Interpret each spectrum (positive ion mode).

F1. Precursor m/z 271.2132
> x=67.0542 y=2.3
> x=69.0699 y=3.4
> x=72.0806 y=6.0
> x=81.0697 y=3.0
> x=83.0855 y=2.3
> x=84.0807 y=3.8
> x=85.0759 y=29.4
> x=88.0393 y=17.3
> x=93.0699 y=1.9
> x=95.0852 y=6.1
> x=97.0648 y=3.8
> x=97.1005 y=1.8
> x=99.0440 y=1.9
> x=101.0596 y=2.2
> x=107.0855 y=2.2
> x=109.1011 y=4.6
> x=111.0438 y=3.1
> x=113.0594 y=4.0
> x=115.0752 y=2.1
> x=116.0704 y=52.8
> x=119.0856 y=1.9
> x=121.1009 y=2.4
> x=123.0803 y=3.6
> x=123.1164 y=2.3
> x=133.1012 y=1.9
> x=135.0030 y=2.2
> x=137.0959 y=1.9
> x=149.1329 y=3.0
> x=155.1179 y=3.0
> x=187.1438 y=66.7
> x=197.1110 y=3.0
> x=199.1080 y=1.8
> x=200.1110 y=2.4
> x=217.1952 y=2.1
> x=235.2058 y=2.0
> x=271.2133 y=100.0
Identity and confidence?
Fragments with one fitting formula: 116.0704 C5H10NO2+, 109.1011 C8H13+, 95.0852 C7H11+, 88.0393 C3H6NO2+, 85.0759 C4H9N2+, 84.0807 C5H10N+, 72.0806 C4H10N+, 69.0699 C5H9+. Tentative formulas, best first: C13H27N4O2+ 0.41. The spectrum may be mixed. RT 75 s. CE 32.

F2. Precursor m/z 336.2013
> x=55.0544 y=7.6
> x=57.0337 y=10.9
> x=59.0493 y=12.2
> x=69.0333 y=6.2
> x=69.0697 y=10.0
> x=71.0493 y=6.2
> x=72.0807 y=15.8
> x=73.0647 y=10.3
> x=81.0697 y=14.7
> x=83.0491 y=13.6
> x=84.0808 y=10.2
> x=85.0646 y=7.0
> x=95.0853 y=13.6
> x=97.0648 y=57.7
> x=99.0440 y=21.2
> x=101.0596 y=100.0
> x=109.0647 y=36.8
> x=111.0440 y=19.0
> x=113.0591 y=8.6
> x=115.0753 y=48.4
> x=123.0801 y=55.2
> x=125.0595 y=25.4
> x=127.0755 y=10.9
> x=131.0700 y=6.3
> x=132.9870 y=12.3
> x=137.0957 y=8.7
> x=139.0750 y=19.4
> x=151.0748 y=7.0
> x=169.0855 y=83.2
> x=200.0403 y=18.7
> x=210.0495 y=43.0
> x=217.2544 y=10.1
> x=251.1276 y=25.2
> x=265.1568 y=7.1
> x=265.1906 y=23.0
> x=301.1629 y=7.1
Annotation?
C15H30NO7+; most likely C15H26O7 as [M+NH4]+. No structure assigned. Confidence 0.85. RT 81 s. CE 32.
Peaks:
  301.1629: C15H25O6+ (loss of H2O + NH3)
  251.1276: C14H19O4+ (loss of CH11NO3)
  169.0855: C9H13O3+
  151.0748: C9H11O2+
  139.0750: C8H11O2+
  137.0957: C9H13O+
  131.0700: C6H11O3+
  127.0755: C7H11O2+
  125.0595: C7H9O2+
  115.0753: C6H11O2+
  113.0591: C6H9O2+
  111.0440: C6H7O2+
  109.0647: C7H9O+
  101.0596: C5H9O2+
  99.0440: C5H7O2+
  97.0648: C6H9O+
  95.0853: C7H11+
  85.0646: C5H9O+
  83.0491: C5H7O+
  81.0697: C6H9+
  73.0647: C4H9O+
  71.0493: C4H7O+
  69.0697: C5H9+
  69.0333: C4H5O+
  59.0493: C3H7O+
  57.0337: C3H5O+
  55.0544: C4H7+

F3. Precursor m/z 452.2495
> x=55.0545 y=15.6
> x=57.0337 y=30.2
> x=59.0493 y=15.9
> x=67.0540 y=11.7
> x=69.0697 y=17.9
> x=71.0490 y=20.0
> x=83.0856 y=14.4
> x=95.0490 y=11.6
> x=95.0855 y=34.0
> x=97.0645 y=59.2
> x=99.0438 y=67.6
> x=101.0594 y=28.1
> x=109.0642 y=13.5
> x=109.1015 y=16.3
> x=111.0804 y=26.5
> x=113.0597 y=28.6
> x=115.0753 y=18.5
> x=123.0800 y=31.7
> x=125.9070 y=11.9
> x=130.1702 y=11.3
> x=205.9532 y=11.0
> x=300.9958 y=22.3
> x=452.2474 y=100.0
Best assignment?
Fragments with one fitting formula: 109.1015 C8H13+, 95.0855 C7H11+, 83.0856 C6H11+, 69.0697 C5H9+, 67.0540 C5H7+, 59.0493 C3H7O+, 57.0337 C3H5O+, 55.0545 C4H7+. Tentative formulas, best first: C20H38NO10+ 0.42. RT 66 s. CE 32.

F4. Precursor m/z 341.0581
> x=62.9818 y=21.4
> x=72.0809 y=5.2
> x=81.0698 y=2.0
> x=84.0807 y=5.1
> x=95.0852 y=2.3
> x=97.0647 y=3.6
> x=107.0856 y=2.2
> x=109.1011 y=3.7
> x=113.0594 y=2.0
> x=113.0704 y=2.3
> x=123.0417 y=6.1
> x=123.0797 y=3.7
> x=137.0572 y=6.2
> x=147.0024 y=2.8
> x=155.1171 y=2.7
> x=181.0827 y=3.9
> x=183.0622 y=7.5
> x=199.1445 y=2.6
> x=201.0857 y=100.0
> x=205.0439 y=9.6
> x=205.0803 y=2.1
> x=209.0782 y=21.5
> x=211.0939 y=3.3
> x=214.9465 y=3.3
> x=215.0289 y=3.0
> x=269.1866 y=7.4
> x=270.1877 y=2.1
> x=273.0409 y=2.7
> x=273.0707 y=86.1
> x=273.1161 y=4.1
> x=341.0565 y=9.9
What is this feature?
Fragments with one fitting formula: 84.0807 C5H10N+, 72.0809 C4H10N+. The spectrum may be mixed. RT 80 s. CE 32.

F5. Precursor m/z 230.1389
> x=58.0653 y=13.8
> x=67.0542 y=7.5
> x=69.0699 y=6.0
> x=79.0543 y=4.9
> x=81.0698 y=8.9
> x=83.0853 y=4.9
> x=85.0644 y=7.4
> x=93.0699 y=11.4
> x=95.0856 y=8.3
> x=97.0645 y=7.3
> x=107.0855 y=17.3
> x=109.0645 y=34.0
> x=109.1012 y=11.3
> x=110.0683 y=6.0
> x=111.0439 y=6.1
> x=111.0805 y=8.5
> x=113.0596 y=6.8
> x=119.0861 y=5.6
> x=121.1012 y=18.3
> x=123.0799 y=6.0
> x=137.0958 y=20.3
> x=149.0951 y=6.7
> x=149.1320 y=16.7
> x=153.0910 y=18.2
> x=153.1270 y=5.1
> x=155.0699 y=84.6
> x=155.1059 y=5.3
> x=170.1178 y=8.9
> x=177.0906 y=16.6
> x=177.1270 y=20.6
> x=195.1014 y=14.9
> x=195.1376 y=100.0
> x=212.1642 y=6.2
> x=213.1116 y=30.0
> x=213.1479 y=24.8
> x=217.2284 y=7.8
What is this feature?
C11H20NO4+; most likely C11H16O4 as [M+NH4]+. No structure assigned. Confidence 0.95. The spectrum may be mixed. RT 52 s. CE 32.
Peaks:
  213.1116: C11H17O4+ (loss of NH3)
  195.1014: C11H15O3+ (loss of H2O + NH3)
  177.0906: C11H13O2+ (loss of 2 H2O + NH3)
  170.1178: C9H16NO2+ (loss of C2H4O2)
  155.1059: C9H15O2+ (loss of C2H5NO2)
  155.0699: C8H11O3+ (loss of C3H9NO)
  153.1270: C10H17O+ (loss of CH3NO3)
  153.0910: C9H13O2+ (loss of C2H7NO2)
  149.0951: C10H13O+ (loss of CH7NO3)
  137.0958: C9H13O+ (loss of C2H7NO3)
  119.0861: C9H11+
  113.0596: C6H9O2+
  111.0805: C7H11O+
  111.0439: C6H7O2+
  109.1012: C8H13+
  109.0645: C7H9O+
  107.0855: C8H11+
  97.0645: C6H9O+
  95.0856: C7H11+
  93.0699: C7H9+
  85.0644: C5H9O+
  83.0853: C6H11+
  81.0698: C6H9+
  79.0543: C6H7+
  69.0699: C5H9+
  67.0542: C5H7+

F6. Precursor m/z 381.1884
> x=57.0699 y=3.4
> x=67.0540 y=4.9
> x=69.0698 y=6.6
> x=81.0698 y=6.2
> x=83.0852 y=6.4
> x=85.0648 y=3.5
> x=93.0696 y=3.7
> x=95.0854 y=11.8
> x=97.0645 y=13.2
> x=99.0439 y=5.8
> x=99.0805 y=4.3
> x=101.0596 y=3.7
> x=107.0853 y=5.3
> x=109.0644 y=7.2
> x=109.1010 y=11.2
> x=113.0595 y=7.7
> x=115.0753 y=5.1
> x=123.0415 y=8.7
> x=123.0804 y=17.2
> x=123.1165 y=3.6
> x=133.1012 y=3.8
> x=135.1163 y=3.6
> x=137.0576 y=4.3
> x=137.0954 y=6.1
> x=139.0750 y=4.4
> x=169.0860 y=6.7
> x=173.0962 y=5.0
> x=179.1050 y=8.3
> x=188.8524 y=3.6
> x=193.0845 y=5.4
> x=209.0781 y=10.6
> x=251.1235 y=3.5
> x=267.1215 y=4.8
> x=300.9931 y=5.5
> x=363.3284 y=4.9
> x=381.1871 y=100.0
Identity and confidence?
C18H30NaO7+; most likely C18H30O7 as [M+Na]+. No structure assigned. Confidence 0.81. The spectrum may be mixed. RT 43 s. CE 32.
Peaks:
  381.1871: precursor
  251.1235: C12H20NaO4+
  209.0781: C9H14NaO4+
  179.1050: C9H16NaO2+
  173.0962: C12H13O+
  169.0860: C9H13O3+
  139.0750: C8H11O2+
  137.0954: C9H13O+
  137.0576: C6H10NaO2+
  135.1163: C10H15+
  133.1012: C10H13+
  123.0415: C5H8NaO2+
  115.0753: C6H11O2+
  113.0595: C6H9O2+
  109.1010: C8H13+
  109.0644: C7H9O+
  107.0853: C8H11+
  101.0596: C5H9O2+
  99.0805: C6H11O+
  99.0439: C5H7O2+
  97.0645: C6H9O+
  95.0854: C7H11+
  93.0696: C7H9+
  85.0648: C5H9O+
  83.0852: C6H11+
  81.0698: C6H9+
  69.0698: C5H9+
  67.0540: C5H7+
  57.0699: C4H9+

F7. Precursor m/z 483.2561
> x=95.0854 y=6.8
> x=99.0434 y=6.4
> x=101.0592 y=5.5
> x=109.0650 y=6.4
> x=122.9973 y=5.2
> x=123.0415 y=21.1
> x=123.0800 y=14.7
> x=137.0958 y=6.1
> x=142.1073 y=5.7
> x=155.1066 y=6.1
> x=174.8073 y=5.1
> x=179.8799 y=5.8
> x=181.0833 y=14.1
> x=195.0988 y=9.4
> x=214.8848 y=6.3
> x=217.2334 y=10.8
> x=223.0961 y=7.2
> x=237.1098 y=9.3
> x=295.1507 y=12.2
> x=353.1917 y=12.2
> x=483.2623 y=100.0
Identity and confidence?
Fragments with one fitting formula: 109.0650 C7H9O+, 95.0854 C7H11+. Tentative formulas, best first: C23H40NaO9+ 0.08. RT 62 s. CE 32.

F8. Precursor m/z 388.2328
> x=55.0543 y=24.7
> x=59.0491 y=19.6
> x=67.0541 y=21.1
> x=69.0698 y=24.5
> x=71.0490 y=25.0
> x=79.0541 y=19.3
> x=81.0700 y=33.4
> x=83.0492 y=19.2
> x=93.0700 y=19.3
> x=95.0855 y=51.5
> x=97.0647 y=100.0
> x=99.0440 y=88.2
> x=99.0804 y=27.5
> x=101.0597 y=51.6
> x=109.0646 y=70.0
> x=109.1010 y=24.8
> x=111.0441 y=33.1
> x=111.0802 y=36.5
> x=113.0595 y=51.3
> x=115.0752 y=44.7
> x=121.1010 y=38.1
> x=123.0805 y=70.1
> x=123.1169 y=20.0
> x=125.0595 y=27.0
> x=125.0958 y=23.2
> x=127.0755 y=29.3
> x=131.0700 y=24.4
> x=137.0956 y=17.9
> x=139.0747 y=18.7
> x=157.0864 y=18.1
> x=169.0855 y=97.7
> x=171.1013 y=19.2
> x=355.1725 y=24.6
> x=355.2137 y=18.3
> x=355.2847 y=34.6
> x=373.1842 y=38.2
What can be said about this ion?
Best ion formula, uncertain: C19H34NO7+. This ion alone may not settle the call. Confidence 0.90. The spectrum may be mixed. RT 49 s. CE 32.
Peaks:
  171.1013: C9H15O3+
  169.0855: C9H13O3+
  157.0864: C8H13O3+
  139.0747: C8H11O2+
  137.0956: C9H13O+
  131.0700: C6H11O3+
  127.0755: C7H11O2+
  125.0958: C8H13O+
  125.0595: C7H9O2+
  115.0752: C6H11O2+
  113.0595: C6H9O2+
  111.0802: C7H11O+
  111.0441: C6H7O2+
  109.1010: C8H13+
  109.0646: C7H9O+
  101.0597: C5H9O2+
  99.0804: C6H11O+
  99.0440: C5H7O2+
  97.0647: C6H9O+
  95.0855: C7H11+
  93.0700: C7H9+
  83.0492: C5H7O+
  81.0700: C6H9+
  79.0541: C6H7+
  71.0490: C4H7O+
  69.0698: C5H9+
  67.0541: C5H7+
  59.0491: C3H7O+
  55.0543: C4H7+

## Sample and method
Organism: Mus musculus
MS platform: Thermo Q Exactive HF hybrid Orbitrap
Run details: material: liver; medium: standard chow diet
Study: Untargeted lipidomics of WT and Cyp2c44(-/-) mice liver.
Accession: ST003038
